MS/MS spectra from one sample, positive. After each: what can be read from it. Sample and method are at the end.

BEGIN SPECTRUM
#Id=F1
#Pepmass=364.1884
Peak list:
110.0595 / 23 C6H8NO+
116.0710 / 14 C5H10NO2+
125.0713 / 13 C6H9N2O+
157.0950 / 18
193.1343 / 18 C11H17N2O+
207.1124 / 21 C11H15N2O2+
223.1469 / 17 C17H19+
239.1385 / 11 C12H19N2O3+
249.1290 / 10
292.2062 / 19
309.2064 / 14
336.1945 / 100 C17H26N3O4+ (CO lost)
337.1970 / 23
364.1855 / 96 C18H26N3O5+ precursor
END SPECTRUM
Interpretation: Tentative composition C18H26N3O5+. A better scan would help confirm this. Confidence 0.88. RT = 3.6 min

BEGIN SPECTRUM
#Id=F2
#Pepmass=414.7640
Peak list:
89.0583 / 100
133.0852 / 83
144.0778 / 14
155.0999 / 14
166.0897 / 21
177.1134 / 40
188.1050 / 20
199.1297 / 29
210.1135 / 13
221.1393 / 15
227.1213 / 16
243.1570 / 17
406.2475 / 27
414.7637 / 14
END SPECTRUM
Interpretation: Low-mass fragments fit 89.0583 C4H9O2+. Often a marker: 89.0583 (polyethylene glycol unit); isomers are possible. No confident formula. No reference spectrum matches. RT = 3.6 min

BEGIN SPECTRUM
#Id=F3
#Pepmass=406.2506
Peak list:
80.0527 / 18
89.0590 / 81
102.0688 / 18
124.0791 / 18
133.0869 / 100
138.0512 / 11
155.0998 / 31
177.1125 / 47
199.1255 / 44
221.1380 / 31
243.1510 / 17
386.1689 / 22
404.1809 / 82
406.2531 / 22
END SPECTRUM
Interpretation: Low-mass fragments fit 89.0590 C4H9O2+. Often a marker: 89.0590 (polyethylene glycol unit); isomers are possible. No confident formula. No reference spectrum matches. RT = 3.6 min

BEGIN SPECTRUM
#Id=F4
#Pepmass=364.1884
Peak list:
110.0603 / 9 C6H8NO+
114.0546 / 5 C5H8NO2+
116.0714 / 5 C5H10NO2+
128.0707 / 5 C6H10NO2+
207.1106 / 7
221.1284 / 6 C12H17N2O2+
223.1458 / 9
239.1433 / 8 C17H19O+
292.2037 / 7 C16H26N3O2+ (C2O3 lost)
293.2114 / 5
320.2029 / 7
336.1938 / 64 C17H26N3O4+ (CO lost)
337.1961 / 9
364.1877 / 100 C18H26N3O5+ precursor
END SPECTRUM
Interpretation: The ion is C18H26N3O5+. A better scan would help confirm this. Confidence 0.90. RT = 3.6 min

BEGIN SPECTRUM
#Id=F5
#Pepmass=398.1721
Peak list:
116.0685 / 4
130.0639 / 6 C9H8N+
209.1093 / 5 C14H13N2+
213.1249 / 35
214.1271 / 7
227.1197 / 100 C14H15N2O+
228.1215 / 13
255.1147 / 45
256.1153 / 7
283.1124 / 16
398.1723 / 45 C21H24N3O5+ precursor
END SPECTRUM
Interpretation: Ion C21H24N3O5+, likely [M+H]+ of C21H23N3O5; structure open. Confidence 0.83. RT = 3.6 min.
Structure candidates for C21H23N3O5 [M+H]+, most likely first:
  O=C(Cc1c[nH]c2ccccc12)C(=O)N1CCCC1C(=O)N1CCCC1C(=O)O (in silico): 0.21
  not listed: 0.79

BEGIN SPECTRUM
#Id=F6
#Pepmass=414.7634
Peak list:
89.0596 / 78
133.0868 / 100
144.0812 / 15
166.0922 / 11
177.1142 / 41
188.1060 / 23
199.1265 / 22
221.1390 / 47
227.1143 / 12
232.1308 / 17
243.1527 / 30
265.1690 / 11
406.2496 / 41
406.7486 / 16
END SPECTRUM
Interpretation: Low-mass fragments fit 144.0812 C10H10N+, 89.0596 C4H9O2+. Often a marker: 89.0596 (polyethylene glycol unit); isomers are possible. No confident formula. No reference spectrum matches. RT = 3.7 min

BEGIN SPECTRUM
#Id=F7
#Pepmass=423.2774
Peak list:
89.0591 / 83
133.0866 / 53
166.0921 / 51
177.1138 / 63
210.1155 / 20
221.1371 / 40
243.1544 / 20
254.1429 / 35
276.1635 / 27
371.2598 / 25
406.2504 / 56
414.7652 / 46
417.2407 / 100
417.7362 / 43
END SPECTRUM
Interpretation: Tentative composition C24H39O6+. A better scan would help confirm this. Some main peaks are unassigned, so the spectrum may be mixed. RT = 3.7 min

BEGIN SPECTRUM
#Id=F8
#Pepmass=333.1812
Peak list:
113.0567 / 4 C4H10NaO2+
130.0665 / 5 C9H8N+
138.0560 / 6 C7H8NO2+
147.1181 / 6 C11H15+
202.1195 / 5 C11H17NNaO+
218.1158 / 8
236.1295 / 44 C13H18NO3+ (C3H8NNaO lost)
248.0351 / 6
313.1837 / 7
314.1783 / 6
315.2353 / 6
317.1963 / 4
331.2048 / 23
333.1810 / 100 C16H26N2NaO4+ precursor
END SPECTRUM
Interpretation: Tentative composition C16H26N2NaO4+. A better scan would help confirm this. Confidence 0.81. RT = 3.7 min

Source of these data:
Sample origin: Mus musculus
MS platform: maXis
Study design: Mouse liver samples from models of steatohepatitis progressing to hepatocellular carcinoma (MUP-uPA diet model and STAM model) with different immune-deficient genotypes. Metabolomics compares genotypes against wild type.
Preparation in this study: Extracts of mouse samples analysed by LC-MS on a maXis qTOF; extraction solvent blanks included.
Sample: model: MUP-uPA
Project: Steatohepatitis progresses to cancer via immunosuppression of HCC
Tags: HCC, NAFLD, NASH
